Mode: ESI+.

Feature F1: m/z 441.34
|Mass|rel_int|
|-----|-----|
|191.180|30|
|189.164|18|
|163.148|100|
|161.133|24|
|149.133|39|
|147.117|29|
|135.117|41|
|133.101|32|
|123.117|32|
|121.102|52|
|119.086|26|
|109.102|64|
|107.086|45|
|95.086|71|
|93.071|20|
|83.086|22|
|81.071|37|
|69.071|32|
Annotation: Low-mass fragments fit 163.148 C12H19+, 119.086 C9H11+, 109.102 C8H13+, 107.086 C8H11+, 95.086 C7H11+, 93.071 C7H9+, 83.086 C6H11+, 81.071 C6H9+, 69.071 C5H9+. Formula: undetermined. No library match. Elutes at 6.7 min.

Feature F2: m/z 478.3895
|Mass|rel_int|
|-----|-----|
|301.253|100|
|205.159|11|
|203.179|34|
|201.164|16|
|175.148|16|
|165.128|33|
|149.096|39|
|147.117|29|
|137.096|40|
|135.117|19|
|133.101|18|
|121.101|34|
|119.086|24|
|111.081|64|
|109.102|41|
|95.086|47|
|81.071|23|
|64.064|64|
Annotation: Low-mass fragments fit 165.128 C11H17O+, 149.096 C10H13O+, 137.096 C9H13O+, 119.086 C9H11+, 111.081 C7H11O+, 109.102 C8H13+, 95.086 C7H11+, 81.071 C6H9+. Formula: undetermined. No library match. Elutes at 6.7 min.

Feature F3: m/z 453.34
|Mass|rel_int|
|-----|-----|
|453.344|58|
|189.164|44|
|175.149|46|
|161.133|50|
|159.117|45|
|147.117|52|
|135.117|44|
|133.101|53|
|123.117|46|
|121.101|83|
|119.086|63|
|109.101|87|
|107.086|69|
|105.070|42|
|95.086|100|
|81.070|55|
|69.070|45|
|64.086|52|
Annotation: Low-mass fragments fit 119.086 C9H11+, 109.101 C8H13+, 107.086 C8H11+, 105.070 C8H9+, 95.086 C7H11+, 81.070 C6H9+, 69.070 C5H9+. Formula: undetermined. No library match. Elutes at 6.7 min.

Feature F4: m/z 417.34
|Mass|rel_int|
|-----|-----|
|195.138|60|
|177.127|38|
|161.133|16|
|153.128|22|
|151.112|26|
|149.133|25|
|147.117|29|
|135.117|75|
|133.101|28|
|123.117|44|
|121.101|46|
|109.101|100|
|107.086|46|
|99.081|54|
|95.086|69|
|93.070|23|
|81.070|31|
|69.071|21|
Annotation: Low-mass fragments fit 153.128 C10H17O+, 109.101 C8H13+, 107.086 C8H11+, 99.081 C6H11O+, 95.086 C7H11+, 93.070 C7H9+, 81.070 C6H9+, 69.071 C5H9+. Formula: undetermined. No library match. Elutes at 6.7 min.

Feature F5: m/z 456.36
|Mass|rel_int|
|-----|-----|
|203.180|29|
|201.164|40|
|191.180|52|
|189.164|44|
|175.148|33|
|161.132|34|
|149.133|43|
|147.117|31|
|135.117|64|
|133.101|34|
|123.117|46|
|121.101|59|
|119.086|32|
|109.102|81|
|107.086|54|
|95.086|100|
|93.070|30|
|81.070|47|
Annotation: Low-mass fragments fit 119.086 C9H11+, 109.102 C8H13+, 107.086 C8H11+, 95.086 C7H11+, 93.070 C7H9+, 81.070 C6H9+. Formula: undetermined. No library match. Elutes at 6.7 min.

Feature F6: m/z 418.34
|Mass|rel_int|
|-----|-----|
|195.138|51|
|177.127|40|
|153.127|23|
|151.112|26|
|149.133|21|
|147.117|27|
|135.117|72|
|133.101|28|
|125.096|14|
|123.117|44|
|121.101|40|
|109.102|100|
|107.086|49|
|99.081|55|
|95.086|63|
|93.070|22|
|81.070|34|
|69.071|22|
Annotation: Best ion formula, uncertain: C27H45O3+. What was isolated is the M+1 isotope of that ion. Confidence 0.82. Elutes at 6.7 min.

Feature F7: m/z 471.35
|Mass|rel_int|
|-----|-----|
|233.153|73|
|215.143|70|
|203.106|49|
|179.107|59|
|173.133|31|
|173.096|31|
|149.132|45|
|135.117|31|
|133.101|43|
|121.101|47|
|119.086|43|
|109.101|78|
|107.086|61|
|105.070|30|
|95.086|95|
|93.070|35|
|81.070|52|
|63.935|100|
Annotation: Low-mass fragments fit 173.133 C13H17+, 119.086 C9H11+, 109.101 C8H13+, 107.086 C8H11+, 105.070 C8H9+, 95.086 C7H11+, 93.070 C7H9+, 81.070 C6H9+. Formula: undetermined. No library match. Elutes at 6.8 min.

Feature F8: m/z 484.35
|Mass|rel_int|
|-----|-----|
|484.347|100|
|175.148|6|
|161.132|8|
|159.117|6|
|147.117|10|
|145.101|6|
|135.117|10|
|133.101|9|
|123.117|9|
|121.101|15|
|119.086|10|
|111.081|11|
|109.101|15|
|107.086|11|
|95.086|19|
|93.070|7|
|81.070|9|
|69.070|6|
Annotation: Best ion formula, uncertain: C31H47O4+. What was isolated is the M+1 isotope of that ion. Confidence 0.87. Elutes at 6.8 min.

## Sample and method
Organism or sample type: Euphorbiaceae
Instrument: Q-Exactive Plus
Preparation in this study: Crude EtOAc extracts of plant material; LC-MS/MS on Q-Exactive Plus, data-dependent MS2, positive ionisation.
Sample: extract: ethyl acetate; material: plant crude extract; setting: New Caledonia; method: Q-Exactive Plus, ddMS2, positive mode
Study: New Caledonian Euphorbiaceae part2
Repository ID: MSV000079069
